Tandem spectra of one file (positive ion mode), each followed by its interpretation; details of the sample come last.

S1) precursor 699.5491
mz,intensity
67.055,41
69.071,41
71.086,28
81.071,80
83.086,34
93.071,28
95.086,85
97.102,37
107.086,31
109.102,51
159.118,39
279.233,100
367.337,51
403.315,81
Small ions: 159.118 C12H15+, 109.102 C8H13+, 107.086 C8H11+, 97.102 C7H13+, 95.086 C7H11+, 93.071 C7H9+, 83.086 C6H11+, 81.071 C6H9+, 71.086 C5H11+, 69.071 C5H9+, 67.055 C5H7+. No formula scored well. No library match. It comes off at 14.5 min.

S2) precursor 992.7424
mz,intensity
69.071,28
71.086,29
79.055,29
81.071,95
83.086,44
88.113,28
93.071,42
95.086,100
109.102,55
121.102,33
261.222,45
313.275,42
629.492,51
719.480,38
Small ions: 121.102 C9H13+, 109.102 C8H13+, 95.086 C7H11+, 93.071 C7H9+, 88.113 C5H14N+, 83.086 C6H11+, 81.071 C6H9+, 79.055 C6H7+, 71.086 C5H11+, 69.071 C5H9+. No formula scored well. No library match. It comes off at 14.5 min.

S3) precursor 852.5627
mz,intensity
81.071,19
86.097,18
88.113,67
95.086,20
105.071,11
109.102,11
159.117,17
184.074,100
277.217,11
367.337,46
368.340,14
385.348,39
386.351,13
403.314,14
Small ions: 109.102 C8H13+, 105.071 C8H9+, 95.086 C7H11+, 88.113 C5H14N+, 86.097 C5H12N+, 81.071 C6H9+. No formula scored well. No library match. It comes off at 14.5 min.

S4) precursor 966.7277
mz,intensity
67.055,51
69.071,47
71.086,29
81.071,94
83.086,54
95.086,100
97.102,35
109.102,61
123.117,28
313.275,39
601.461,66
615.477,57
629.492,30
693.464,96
Small ions: 123.117 C9H15+, 109.102 C8H13+, 97.102 C7H13+, 95.086 C7H11+, 83.086 C6H11+, 81.071 C6H9+, 71.086 C5H11+, 69.071 C5H9+, 67.055 C5H7+. No formula scored well. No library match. It comes off at 14.5 min.

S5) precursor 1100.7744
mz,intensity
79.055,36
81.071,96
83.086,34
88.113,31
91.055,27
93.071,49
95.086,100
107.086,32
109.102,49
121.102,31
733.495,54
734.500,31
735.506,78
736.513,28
Small ions: 121.102 C9H13+, 109.102 C8H13+, 107.086 C8H11+, 95.086 C7H11+, 93.071 C7H9+, 91.055 C7H7+, 88.113 C5H14N+, 83.086 C6H11+, 81.071 C6H9+, 79.055 C6H7+. No formula scored well. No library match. It comes off at 14.6 min.

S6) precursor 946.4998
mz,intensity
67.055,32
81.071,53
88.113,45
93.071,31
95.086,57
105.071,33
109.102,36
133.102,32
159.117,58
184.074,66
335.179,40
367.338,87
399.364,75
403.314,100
Small ions: 159.117 C12H15+, 133.102 C10H13+, 109.102 C8H13+, 105.071 C8H9+, 95.086 C7H11+, 93.071 C7H9+, 88.113 C5H14N+, 81.071 C6H9+, 67.055 C5H7+. No formula scored well. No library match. It comes off at 14.6 min.

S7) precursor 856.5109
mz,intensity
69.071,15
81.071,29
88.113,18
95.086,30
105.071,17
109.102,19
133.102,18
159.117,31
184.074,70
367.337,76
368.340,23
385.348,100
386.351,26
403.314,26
Small ions: 133.102 C10H13+, 109.102 C8H13+, 105.071 C8H9+, 95.086 C7H11+, 88.113 C5H14N+, 81.071 C6H9+, 69.071 C5H9+. No formula scored well. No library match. It comes off at 14.6 min.

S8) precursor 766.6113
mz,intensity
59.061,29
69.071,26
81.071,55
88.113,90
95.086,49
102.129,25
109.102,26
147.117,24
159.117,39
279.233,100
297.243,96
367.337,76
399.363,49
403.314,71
Small ions: 109.102 C8H13+, 102.129 C6H16N+, 95.086 C7H11+, 88.113 C5H14N+, 81.071 C6H9+, 69.071 C5H9+, 59.061 C2H7N2+. No formula scored well. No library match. It comes off at 14.5 min.

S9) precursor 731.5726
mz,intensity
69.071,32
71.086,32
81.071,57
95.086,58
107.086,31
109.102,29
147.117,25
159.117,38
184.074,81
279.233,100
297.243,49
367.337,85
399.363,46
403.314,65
Small ions: 159.117 C12H15+, 147.117 C11H15+, 109.102 C8H13+, 107.086 C8H11+, 95.086 C7H11+, 81.071 C6H9+, 71.086 C5H11+, 69.071 C5H9+. Ranked ion formulas (unconfirmed): C40H80N2O7P+, score 0.23; C45H80O5P+, score 0.09. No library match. It comes off at 14.5 min.

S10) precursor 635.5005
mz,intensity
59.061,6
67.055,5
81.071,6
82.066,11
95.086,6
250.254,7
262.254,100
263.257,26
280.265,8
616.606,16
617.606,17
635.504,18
Tentative composition C37H72KO5+. Another ion of the same compound would help confirm this. Much of the strong signal is not assigned to this ion. It comes off at 14.4 min.

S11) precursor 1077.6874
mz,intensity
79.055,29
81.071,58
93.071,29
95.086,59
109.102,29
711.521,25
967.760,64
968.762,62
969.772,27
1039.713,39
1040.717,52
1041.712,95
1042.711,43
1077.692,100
Precursor loses HCl to 1041.712. Small ions: 109.102 C8H13+, 95.086 C7H11+, 93.071 C7H9+, 81.071 C6H9+, 79.055 C6H7+. No formula scored well. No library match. It comes off at 14.5 min.

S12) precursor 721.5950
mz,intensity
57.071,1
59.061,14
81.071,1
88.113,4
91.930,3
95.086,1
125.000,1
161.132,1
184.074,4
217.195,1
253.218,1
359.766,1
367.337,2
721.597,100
Composition C42H82NaO7+; not identified further. Another ion of the same compound would help confirm this. It comes off at 14.5 min.

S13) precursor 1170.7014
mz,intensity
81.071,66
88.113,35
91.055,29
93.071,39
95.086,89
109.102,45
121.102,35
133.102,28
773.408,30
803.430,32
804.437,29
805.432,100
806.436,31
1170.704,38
Small ions: 133.102 C10H13+, 121.102 C9H13+, 109.102 C8H13+, 95.086 C7H11+, 93.071 C7H9+, 91.055 C7H7+, 88.113 C5H14N+, 81.071 C6H9+. No formula scored well. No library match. It comes off at 14.6 min.

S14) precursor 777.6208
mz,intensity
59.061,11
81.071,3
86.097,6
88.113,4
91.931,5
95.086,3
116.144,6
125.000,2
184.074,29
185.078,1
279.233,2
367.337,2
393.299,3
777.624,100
Small ions: 116.144 C7H18N+, 95.086 C7H11+, 88.113 C5H14N+, 86.097 C5H12N+, 81.071 C6H9+, 59.061 C2H7N2+. No formula scored well. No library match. It comes off at 14.5 min.

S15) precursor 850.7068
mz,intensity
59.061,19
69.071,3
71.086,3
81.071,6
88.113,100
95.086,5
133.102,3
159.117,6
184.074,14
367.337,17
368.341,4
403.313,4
Small ions: 159.117 C12H15+, 95.086 C7H11+, 88.113 C5H14N+, 81.071 C6H9+, 59.061 C2H7N2+. No formula scored well. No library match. It comes off at 14.6 min.

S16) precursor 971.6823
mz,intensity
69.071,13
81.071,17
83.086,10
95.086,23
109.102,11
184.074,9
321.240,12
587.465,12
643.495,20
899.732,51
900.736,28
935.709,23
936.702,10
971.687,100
Precursor loses HCl to 935.709. Small ions: 109.102 C8H13+, 95.086 C7H11+, 83.086 C6H11+, 81.071 C6H9+, 69.071 C5H9+. No formula scored well. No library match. It comes off at 14.5 min.

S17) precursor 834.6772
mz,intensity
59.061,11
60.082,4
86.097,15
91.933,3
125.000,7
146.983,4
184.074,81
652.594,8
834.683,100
Small ions: 86.097 C5H12N+, 59.061 C2H7N2+. No formula scored well. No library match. It comes off at 14.5 min.

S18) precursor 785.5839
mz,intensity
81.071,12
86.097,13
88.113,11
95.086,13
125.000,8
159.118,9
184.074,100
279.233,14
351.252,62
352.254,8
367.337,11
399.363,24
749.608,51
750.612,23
Precursor loses HCl to 749.608. Small ions: 159.118 C12H15+, 95.086 C7H11+, 88.113 C5H14N+, 86.097 C5H12N+, 81.071 C6H9+. No formula scored well. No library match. It comes off at 14.6 min.

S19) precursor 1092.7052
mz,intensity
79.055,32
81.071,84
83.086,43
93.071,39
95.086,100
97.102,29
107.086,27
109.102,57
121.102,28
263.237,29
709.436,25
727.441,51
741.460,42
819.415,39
Small ions: 121.102 C9H13+, 109.102 C8H13+, 107.086 C8H11+, 97.102 C7H13+, 95.086 C7H11+, 93.071 C7H9+, 83.086 C6H11+, 81.071 C6H9+, 79.055 C6H7+. No formula scored well. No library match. It comes off at 14.5 min.

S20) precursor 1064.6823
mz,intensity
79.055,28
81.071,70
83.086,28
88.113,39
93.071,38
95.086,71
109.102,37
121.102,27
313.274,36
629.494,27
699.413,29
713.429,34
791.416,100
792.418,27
Small ions: 121.102 C9H13+, 109.102 C8H13+, 95.086 C7H11+, 93.071 C7H9+, 88.113 C5H14N+, 83.086 C6H11+, 81.071 C6H9+, 79.055 C6H7+. No formula scored well. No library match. It comes off at 14.5 min.

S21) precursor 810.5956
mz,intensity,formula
59.061,10,
60.082,3,
81.071,4,C6H9+
86.097,17,C5H12N+
91.931,3,
95.086,5,C7H11+
109.102,3,
125.000,8,C2H6O4P+
184.074,100,
279.233,4,C18H31O2+
367.337,4,
369.352,4,C27H45+
810.602,6,C46H85NO8P+ (precursor)
C46H85NO8P+; most likely C46H84NO8P as [M+H]+. No structure assigned. Likely class: Glycerophospholipids. (p = 0.89). It comes off at 14.6 min.

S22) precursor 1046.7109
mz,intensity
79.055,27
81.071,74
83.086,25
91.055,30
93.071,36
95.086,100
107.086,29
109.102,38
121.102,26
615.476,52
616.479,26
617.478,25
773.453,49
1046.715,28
Small ions: 121.102 C9H13+, 109.102 C8H13+, 107.086 C8H11+, 95.086 C7H11+, 93.071 C7H9+, 91.055 C7H7+, 83.086 C6H11+, 81.071 C6H9+, 79.055 C6H7+. No formula scored well. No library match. It comes off at 14.6 min.

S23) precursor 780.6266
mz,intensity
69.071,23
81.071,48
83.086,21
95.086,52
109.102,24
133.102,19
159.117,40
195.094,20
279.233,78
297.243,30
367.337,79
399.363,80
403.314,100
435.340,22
Small ions: 133.102 C10H13+, 109.102 C8H13+, 95.086 C7H11+, 83.086 C6H11+, 81.071 C6H9+, 69.071 C5H9+. No formula scored well. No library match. It comes off at 14.5 min.

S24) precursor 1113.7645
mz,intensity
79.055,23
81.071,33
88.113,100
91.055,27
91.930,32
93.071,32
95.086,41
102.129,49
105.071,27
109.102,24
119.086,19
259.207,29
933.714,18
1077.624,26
Small ions: 119.086 C9H11+, 109.102 C8H13+, 105.071 C8H9+, 102.129 C6H16N+, 95.086 C7H11+, 93.071 C7H9+, 91.055 C7H7+, 88.113 C5H14N+, 81.071 C6H9+, 79.055 C6H7+. No formula scored well. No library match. It comes off at 14.6 min.

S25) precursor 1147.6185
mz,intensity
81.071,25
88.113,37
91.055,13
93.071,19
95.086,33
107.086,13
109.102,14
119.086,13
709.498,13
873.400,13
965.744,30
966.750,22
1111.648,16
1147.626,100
Precursor loses HCl to 1111.648. Small ions: 119.086 C9H11+, 109.102 C8H13+, 107.086 C8H11+, 95.086 C7H11+, 93.071 C7H9+, 91.055 C7H7+, 88.113 C5H14N+, 81.071 C6H9+. No formula scored well. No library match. It comes off at 14.6 min.

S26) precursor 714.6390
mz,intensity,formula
67.055,9,C5H7+
69.071,11,C5H9+
81.071,19,C6H9+
83.086,9,C6H11+
95.086,21,C7H11+
97.102,10,C7H13+
109.102,20,C8H13+
135.117,17,C10H15+
147.117,24,C11H15+
149.133,10,C11H17+
161.133,23,C12H17+
175.149,9,C13H19+
369.353,100,C27H45+
370.356,18,
Tentative composition C46H84NO4+. (p = 0.76). It comes off at 14.6 min.

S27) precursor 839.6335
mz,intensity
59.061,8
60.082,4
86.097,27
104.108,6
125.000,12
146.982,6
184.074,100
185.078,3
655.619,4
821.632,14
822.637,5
Small ions: 104.108 C5H14NO+, 86.097 C5H12N+, 59.061 C2H7N2+. No formula scored well. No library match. It comes off at 14.6 min.

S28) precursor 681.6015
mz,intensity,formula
57.071,63,C4H9+
59.061,73,
67.055,35,C5H7+
69.071,30,C5H9+
71.086,65,C5H11+
81.071,59,C6H9+
84.912,95,
85.102,45,C6H13+
88.113,52,
95.086,69,C7H11+
97.102,37,C7H13+
109.102,43,C8H13+
341.306,100,C21H41O3+
681.611,59,C42H81O6+ (precursor)
Tentative composition C42H81O6+. (p = 0.75). It comes off at 14.5 min.

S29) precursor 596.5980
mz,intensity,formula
57.071,29,C4H9+
71.086,32,C5H11+
83.086,14,C6H11+
85.102,22,C6H13+
88.077,15,C4H10NO+
95.086,23,C7H11+
283.264,45,C18H35O2+
311.296,18,C20H39O2+
312.327,22,C20H42NO+
313.275,19,C19H37O3+
340.358,49,C22H46NO+
341.306,19,C21H41O3+
579.537,76,
596.599,100,C38H78NO3+ (precursor)
Tentative composition C38H78NO3+. This scan alone may not settle the call. (p = 0.84). It comes off at 14.5 min.
Structure candidates for C38H77NO3 [M+H]+, most likely first: N-dotriacontyl-5,6-dihydroxyhexanamide, CCCCCCCCCCCCCCCCCCCCCCCCCCCCCCCCNC(=O)CCCC(O)CO (5%); N-(16,18-dihydroxyoctadecyl)icosanamide, CCCCCCCCCCCCCCCCCCCC(=O)NCCCCCCCCCCCCCCCC(O)CCO (5%); other (90%)

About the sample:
Organism or sample type: Homo sapiens
Mass spectrometer: Q-Exactive
Preparation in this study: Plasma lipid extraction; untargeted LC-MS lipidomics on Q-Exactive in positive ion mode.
Material: plasma
Method: positive mode LC-MS, Q-Exactive
Clinical group: early-stage lung cancer
Study: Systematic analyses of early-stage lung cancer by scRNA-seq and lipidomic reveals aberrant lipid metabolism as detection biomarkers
